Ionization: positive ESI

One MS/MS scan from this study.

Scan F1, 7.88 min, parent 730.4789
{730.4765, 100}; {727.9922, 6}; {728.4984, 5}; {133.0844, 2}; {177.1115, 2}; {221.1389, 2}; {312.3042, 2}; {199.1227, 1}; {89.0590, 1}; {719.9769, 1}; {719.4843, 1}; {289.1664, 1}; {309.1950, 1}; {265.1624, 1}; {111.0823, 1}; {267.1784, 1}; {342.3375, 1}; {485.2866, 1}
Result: Best ion formula, uncertain: C37H74KNO8P+.
